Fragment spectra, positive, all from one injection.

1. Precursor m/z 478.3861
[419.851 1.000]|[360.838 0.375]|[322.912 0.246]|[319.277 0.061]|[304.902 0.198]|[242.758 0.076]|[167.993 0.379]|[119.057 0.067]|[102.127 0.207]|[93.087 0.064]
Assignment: Ion formula probably C29H52NO4+. A better scan would help confirm this. Some main peaks are unassigned, so the spectrum may be mixed. RT 78.9 min.

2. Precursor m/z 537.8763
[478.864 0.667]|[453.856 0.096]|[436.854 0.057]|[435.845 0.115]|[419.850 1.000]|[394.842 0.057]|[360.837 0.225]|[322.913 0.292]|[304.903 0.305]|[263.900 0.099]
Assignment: Reads as inorganic or metal-containing ion. (p = 0.80). RT 79.2 min.

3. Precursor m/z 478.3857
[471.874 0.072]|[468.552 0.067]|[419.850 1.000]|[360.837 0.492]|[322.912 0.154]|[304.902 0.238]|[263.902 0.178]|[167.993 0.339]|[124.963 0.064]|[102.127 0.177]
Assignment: Ion formula probably C29H52NO4+. A better scan would help confirm this. Some main peaks are unassigned, so the spectrum may be mixed. RT 80.0 min.

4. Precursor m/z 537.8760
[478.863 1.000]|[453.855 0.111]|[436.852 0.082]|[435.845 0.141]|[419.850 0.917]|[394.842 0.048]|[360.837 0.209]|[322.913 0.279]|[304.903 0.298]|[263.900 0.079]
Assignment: Reads as inorganic or metal-containing ion. (p = 0.80). RT 80.3 min.

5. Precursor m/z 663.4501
[663.451 0.075] = precursor|[607.388 0.505] = C38H56O4P+ (loss of C4H8)|[551.326 1.000] = C34H48O4P+|[495.263 0.710] = C30H40O4P+|[439.201 0.052] = C26H32O4P+
Assignment: Likely Tris(2,4-di-tert-butylphenyl)phosphate, CC(C)(C)c1ccc(OP(=O)(Oc2ccc(C(C)(C)C)cc2C(C)(C)C)Oc2ccc(C(C)(C)C)cc2C(C)(C)C)c(C(C)(C)C)c1 or a close isomer (C42H63O4P, [M+H]+). Class: Organic phosphoric acids and derivatives. (p = 0.75). RT 80.7 min.
Possible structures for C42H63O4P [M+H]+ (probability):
- Tris(2,4-di-tert-butylphenyl)phosphate, CC(C)(C)c1ccc(OP(=O)(Oc2ccc(C(C)(C)C)cc2C(C)(C)C)Oc2ccc(C(C)(C)C)cc2C(C)(C)C)c(C(C)(C)C)c1, p=0.43
- tris(3,5-ditert-butylphenyl) phosphate, CC(C)(C)c1cc(OP(=O)(Oc2cc(C(C)(C)C)cc(C(C)(C)C)c2)Oc2cc(C(C)(C)C)cc(C(C)(C)C)c2)cc(C(C)(C)C)c1, p=0.04
- none of these, p=0.53

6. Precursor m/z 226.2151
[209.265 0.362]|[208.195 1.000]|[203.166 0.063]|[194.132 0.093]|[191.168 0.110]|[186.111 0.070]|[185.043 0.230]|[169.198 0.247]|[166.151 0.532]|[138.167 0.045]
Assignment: The ion is C14H28NO+. This ion alone may not settle the call. Some main peaks are unassigned, so the spectrum may be mixed. RT 81.0 min.

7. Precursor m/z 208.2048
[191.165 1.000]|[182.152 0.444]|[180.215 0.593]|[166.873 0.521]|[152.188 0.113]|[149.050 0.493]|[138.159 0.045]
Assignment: The ion is C14H26N+. RT 81.0 min.

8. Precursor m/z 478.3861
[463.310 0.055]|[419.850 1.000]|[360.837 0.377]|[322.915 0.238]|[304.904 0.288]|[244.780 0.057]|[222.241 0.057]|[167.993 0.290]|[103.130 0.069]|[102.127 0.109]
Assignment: Ion formula probably C29H52NO4+. A better scan would help confirm this. Some main peaks are unassigned, so the spectrum may be mixed. RT 81.0 min.

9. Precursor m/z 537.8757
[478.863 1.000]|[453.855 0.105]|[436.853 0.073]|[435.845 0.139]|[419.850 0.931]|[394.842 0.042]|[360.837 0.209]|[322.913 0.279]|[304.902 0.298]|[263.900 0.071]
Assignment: Reads as inorganic or metal-containing ion. (p = 0.80). RT 81.3 min.

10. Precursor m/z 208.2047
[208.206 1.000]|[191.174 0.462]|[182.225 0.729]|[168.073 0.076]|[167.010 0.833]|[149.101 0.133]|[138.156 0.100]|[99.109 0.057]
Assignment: Ion formula probably C14H26N+. Some main peaks are unassigned, so the spectrum may be mixed. RT 82.0 min.

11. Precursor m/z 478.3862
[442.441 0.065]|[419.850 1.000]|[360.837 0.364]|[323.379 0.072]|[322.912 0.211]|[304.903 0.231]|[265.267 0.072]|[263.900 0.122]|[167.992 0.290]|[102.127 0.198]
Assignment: Ion formula probably C29H52NO4+. A better scan would help confirm this. Some main peaks are unassigned, so the spectrum may be mixed. RT 82.1 min.

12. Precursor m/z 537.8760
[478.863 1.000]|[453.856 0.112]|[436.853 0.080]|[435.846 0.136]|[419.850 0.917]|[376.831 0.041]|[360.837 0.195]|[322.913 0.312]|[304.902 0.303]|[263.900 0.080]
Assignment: Reads as inorganic or metal-containing ion. (p = 0.80). RT 82.4 min.

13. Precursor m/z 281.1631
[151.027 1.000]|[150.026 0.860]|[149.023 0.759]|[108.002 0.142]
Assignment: Ion formula probably C18H21N2O+. A better scan would help confirm this. RT 82.6 min.

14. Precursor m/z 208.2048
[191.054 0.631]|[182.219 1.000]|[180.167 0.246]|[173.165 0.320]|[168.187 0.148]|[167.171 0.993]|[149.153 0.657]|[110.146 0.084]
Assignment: Ion formula probably C14H26N+. Some main peaks are unassigned, so the spectrum may be mixed. RT 83.1 min.

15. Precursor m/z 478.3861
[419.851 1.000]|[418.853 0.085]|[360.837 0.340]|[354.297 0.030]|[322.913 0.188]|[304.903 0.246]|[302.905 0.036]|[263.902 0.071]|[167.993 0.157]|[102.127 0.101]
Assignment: The ion is C29H52NO4+. A better scan would help confirm this. Some main peaks are unassigned, so the spectrum may be mixed. RT 83.2 min.

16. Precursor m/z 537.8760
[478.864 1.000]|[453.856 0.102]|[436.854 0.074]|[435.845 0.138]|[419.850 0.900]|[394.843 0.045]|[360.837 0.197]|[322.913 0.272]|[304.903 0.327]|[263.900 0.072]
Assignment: Reads as inorganic or metal-containing ion. (p = 0.80). RT 83.5 min.

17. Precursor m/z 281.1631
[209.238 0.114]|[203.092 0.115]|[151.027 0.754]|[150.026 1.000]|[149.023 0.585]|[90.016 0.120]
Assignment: Ion formula probably C18H21N2O+. A better scan would help confirm this. RT 83.6 min.

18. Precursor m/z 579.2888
[568.412 0.080]|[329.788 0.076]|[304.866 0.069]|[301.140 1.000] = C16H22NaO4+|[239.237 0.132]|[153.941 0.074]|[123.115 0.101] = C9H15+|[109.101 0.145] = C8H13+|[97.101 0.082] = C7H13+|[95.085 0.229] = C7H11+
Assignment: Ion formula probably C32H44NaO8+. (p = 0.59). RT 84.1 min.

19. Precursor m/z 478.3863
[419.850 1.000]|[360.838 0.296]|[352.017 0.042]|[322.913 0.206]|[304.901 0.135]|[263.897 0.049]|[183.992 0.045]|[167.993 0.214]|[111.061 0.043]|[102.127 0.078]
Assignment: The ion is C29H52NO4+. A better scan would help confirm this. Some main peaks are unassigned, so the spectrum may be mixed. RT 84.3 min.

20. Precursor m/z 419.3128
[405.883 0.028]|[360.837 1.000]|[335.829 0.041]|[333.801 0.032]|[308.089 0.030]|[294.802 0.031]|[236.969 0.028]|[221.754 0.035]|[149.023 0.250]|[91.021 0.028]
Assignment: Likely formula C26H42O4 ([M+H]+, ion C26H43O4+). Some main peaks are unassigned, so the spectrum may be mixed. RT 84.3 min.

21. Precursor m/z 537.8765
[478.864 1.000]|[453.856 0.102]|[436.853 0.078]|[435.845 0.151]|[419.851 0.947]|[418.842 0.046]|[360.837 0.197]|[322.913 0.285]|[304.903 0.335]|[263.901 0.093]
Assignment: Reads as inorganic or metal-containing ion. (p = 0.80). RT 84.6 min.

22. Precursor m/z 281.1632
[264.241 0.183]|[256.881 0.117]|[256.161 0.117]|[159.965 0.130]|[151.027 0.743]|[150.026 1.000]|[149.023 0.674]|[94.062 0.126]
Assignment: Ion formula probably C18H21N2O+. A better scan would help confirm this. RT 84.7 min.

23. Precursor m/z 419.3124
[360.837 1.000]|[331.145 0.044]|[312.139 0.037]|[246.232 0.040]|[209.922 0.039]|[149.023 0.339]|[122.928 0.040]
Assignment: Likely formula C26H42O4 ([M+H]+, ion C26H43O4+). Some main peaks are unassigned, so the spectrum may be mixed. RT 85.7 min.

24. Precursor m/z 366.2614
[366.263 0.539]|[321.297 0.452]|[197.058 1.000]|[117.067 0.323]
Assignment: Ion formula probably C21H36NO4+. A better scan would help confirm this. RT 85.7 min.

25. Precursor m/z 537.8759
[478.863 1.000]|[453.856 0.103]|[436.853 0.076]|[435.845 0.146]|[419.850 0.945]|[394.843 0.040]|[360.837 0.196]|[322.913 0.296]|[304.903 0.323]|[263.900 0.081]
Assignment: Reads as inorganic or metal-containing ion. (p = 0.80). RT 85.8 min.

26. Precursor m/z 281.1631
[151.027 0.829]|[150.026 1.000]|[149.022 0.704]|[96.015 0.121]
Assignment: Ion formula probably C18H21N2O+. A better scan would help confirm this. RT 85.8 min.

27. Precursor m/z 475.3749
[465.867 0.107]|[444.199 0.114]|[369.729 0.104]|[363.169 0.138]|[184.029 0.114]|[177.127 0.118] = C12H17O+|[149.023 1.000] = C8H5O3+|[135.047 0.104]|[122.158 0.116]|[93.025 0.098]
Assignment: Ion formula probably C30H51O4+. Class: Benzene and substituted derivatives. (p = 0.79). RT 86.1 min.
Possible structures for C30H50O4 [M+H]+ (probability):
- Diundecyl phthalate, CCCCCCCCCCCOC(=O)c1ccccc1C(=O)OCCCCCCCCCCC, p=0.16
- bis(9-methyldecyl) benzene-1,2-dicarboxylate, CC(C)CCCCCCCCOC(=O)c1ccccc1C(=O)OCCCCCCCCC(C)C, p=0.04
- bis(2-propyloctyl) benzene-1,2-dicarboxylate, CCCCCCC(CCC)COC(=O)c1ccccc1C(=O)OCC(CCC)CCCCCC, p=0.03
- none of these, p=0.77

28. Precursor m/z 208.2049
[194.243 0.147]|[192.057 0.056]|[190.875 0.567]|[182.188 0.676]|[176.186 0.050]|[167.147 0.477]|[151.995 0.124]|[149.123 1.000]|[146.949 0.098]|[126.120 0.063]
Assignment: Ion formula probably C14H26N+. Some main peaks are unassigned, so the spectrum may be mixed. RT 86.3 min.

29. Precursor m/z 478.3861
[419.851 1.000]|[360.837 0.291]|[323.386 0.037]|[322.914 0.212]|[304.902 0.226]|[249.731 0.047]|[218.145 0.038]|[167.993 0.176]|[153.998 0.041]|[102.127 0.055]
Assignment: The ion is C29H52NO4+. A better scan would help confirm this. Some main peaks are unassigned, so the spectrum may be mixed. RT 86.4 min.

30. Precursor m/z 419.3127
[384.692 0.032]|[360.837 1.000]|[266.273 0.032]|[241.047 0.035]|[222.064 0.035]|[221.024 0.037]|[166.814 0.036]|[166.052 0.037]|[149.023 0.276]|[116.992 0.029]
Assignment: Ion formula probably C26H43O4+. Some main peaks are unassigned, so the spectrum may be mixed. RT 86.7 min.

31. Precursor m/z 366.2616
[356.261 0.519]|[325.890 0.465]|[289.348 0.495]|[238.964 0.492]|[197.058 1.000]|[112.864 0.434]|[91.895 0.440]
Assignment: Ion formula probably C21H36NO4+. Some main peaks are unassigned, so the spectrum may be mixed. RT 86.8 min.

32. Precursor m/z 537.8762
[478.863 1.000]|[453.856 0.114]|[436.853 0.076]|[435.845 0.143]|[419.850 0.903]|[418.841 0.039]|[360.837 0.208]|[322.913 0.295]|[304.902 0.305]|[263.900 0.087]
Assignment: Reads as inorganic or metal-containing ion. (p = 0.80). RT 86.9 min.

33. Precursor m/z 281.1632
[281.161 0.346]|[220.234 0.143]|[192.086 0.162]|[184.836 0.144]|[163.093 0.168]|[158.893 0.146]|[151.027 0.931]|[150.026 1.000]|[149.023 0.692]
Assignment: Ion formula probably C18H21N2O+. A better scan would help confirm this. Some main peaks are unassigned, so the spectrum may be mixed. RT 86.9 min.

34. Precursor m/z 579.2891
[450.974 0.062]|[422.901 0.055]|[301.139 1.000] = C16H22NaO4+|[203.850 0.058]|[176.132 0.065]|[123.116 0.069] = C9H15+|[116.933 0.065]|[109.101 0.137] = C8H13+|[97.100 0.091] = C7H13+|[95.085 0.229] = C7H11+
Assignment: Ion formula probably C32H44NaO8+. (p = 0.59). RT 87.3 min.

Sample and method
Source: Homo sapiens
MS platform: LTQ Orbitrap Velos
Time: 12 h
Extract: MPLEx chloroform phase (lipids)
Material: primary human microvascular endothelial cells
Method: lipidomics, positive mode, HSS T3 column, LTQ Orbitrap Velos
Treatment: icMERS-CoV infection
Dataset: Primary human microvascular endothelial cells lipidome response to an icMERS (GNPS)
